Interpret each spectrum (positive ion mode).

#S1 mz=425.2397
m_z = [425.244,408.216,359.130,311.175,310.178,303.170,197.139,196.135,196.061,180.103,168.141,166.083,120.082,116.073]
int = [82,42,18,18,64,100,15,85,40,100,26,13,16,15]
annotation = ["C20H33N4O6+ precursor","C20H30N3O6+ (loss of NH3)","","C19H23N2O2+","C15H24N3O4+","","","C11H18NO2+","C9H10NO4+","C10H14NO2+","","C4H12N3O4+","C8H10N+",""]
Best ion formula, uncertain: C20H33N4O6+. RT 191 s.

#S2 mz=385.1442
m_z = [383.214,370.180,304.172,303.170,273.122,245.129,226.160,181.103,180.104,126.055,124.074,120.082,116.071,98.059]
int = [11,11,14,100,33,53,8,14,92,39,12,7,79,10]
Fragments with one fitting formula: 120.082 C8H10N+, 116.071 C5H10NO2+. No formula scored well. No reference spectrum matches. RT 190 s.

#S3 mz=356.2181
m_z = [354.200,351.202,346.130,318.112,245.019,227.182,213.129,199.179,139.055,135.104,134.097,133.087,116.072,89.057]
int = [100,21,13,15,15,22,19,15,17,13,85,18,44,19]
Best ion formula, uncertain: C17H30N3O5+. This scan alone may not settle the call. RT 192 s.

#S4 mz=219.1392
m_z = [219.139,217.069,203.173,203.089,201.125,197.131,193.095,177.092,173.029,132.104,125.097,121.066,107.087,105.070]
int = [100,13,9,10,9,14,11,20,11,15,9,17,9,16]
Best ion formula, uncertain: C14H19O2+. RT 194 s.

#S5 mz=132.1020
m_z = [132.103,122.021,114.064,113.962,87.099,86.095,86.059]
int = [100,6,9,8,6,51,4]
Composition C6H14NO2+; not identified further. This scan alone may not settle the call. RT 184 s.

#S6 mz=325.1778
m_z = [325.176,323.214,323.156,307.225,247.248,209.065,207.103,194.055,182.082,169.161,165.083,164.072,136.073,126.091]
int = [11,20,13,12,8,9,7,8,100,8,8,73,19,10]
annotation = ["C16H25N2O5+ precursor","","","","","","C12H15O3+","","C9H12NO3+","","","C9H10NO2+","","C7H12NO+"]
Best ion formula, uncertain: C16H25N2O5+. This ion alone may not settle the call. RT 183 s.

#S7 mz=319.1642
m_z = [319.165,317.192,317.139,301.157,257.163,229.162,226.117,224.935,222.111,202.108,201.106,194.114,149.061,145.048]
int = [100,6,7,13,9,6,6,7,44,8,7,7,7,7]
Best ion formula, uncertain: C17H23N2O4+. This scan alone may not settle the call. RT 181 s.

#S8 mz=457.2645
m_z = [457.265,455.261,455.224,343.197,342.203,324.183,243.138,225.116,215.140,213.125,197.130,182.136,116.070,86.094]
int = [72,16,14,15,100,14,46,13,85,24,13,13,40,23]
annotation = ["C21H37N4O7+ precursor","","","C15H27N4O5+","C16H28N3O5+","C17H26NO5+","C16H19O2+","","C10H19N2O3+","C10H17N2O3+","C10H17N2O2+","","",""]
Best ion formula, uncertain: C21H37N4O7+. This scan alone may not settle the call. RT 188 s.

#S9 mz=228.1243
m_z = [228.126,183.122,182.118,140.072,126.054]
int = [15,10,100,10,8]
annotation = ["C11H18NO4+ precursor","","C10H16NO2+ (loss of CH2O2)","C7H10NO2+ (loss of C4H8O2)","C6H8NO2+"]
Composition C11H18NO4+; not identified further. This scan alone may not settle the call. RT 194 s.

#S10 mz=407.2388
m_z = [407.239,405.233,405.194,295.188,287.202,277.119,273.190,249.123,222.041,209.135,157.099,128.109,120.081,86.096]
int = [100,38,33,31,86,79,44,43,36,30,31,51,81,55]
Fragments with one fitting formula: 120.081 C8H10N+, 86.096 C5H12N+. No formula scored well. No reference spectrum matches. RT 186 s.

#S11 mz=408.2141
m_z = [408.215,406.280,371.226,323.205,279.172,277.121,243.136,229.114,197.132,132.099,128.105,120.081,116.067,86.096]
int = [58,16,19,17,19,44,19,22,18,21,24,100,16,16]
annotation = ["C20H30N3O6+ precursor","","","","C15H23N2O3+","","C11H19N2O4+","","C15H17+","","","C8H10N+","","C5H12N+"]
Likely formula C20H29N3O6 ([M+H]+, ion C20H30N3O6+). This scan alone may not settle the call. RT 184 s.
Structure candidates for C20H29N3O6 [M+H]+, most likely first: 0.16 Glu-Ile-Phe, CCC(C)C(NC(=O)C(N)CCC(=O)O)C(=O)NC(Cc1ccccc1)C(=O)O; 0.05 Glu-Leu-Phe, CC(C)CC(NC(=O)C(N)CCC(=O)O)C(=O)NC(Cc1ccccc1)C(=O)O; 0.79 other

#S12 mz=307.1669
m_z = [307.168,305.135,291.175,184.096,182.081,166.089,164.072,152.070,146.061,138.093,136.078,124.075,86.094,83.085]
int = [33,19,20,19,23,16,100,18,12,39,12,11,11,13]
annotation = ["C16H23N2O4+ precursor","","","C9H14NO3+","C9H12NO3+","","C9H10NO2+","C8H10NO2+","C9H8NO+","C8H12NO+","","C7H10NO+","","C6H11+"]
Likely formula C16H22N2O4 ([M+H]+, ion C16H23N2O4+). This scan alone may not settle the call. RT 182 s.

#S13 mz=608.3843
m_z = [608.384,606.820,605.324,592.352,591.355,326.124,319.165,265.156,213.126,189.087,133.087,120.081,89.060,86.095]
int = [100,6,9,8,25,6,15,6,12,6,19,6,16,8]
Best ion formula, uncertain: C26H58NO14+. This scan alone may not settle the call. RT 182 s.

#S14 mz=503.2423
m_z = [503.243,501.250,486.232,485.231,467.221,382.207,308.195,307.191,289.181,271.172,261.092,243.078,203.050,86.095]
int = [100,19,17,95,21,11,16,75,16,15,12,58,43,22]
Mass differences fit H2O to 485.231, 2 H2O to 467.221. Fragments with one fitting formula: 86.095 C5H12N+. Ranked ion formulas (unconfirmed): C23H39N2O8S+ (score 0.21, explains 77%). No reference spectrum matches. RT 193 s.

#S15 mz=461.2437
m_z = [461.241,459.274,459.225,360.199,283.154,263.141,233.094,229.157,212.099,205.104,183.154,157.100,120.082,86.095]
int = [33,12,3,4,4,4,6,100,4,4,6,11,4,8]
annotation = ["C20H37N4O6S+ precursor","","","","","C14H19N2O3+","","C11H21N2O3+","","C13H17S+","","C12H13+","C8H10N+",""]
Likely formula C20H36N4O6S ([M+H]+, ion C20H37N4O6S+). This scan alone may not settle the call. RT 183 s.
Structure candidates for C20H36N4O6S [M+H]+, most likely first: 0.11 CCC(C)C(NC(=O)C1CCCN1C(=O)C(CCSC)NC(=O)C(N)C(C)O)C(=O)O (in silico); 0.05 CSCCC(NC(=O)C(N)C(C)O)C(=O)N1CCCC1C(=O)NC(CC(C)C)C(=O)O (in silico); 0.84 other

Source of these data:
Organism or sample type: Mus musculus
Instrument: maXis
Material: feces
Health: NASH, HCC, CD8KO
Genotype: Cd8a knockout
Strain: C57Bl/6
Antibiotics: none
Extract: ethanol-water (9:1)
Method: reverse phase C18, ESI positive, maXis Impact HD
Treatment: high-fat diet
Time: 11 months
Data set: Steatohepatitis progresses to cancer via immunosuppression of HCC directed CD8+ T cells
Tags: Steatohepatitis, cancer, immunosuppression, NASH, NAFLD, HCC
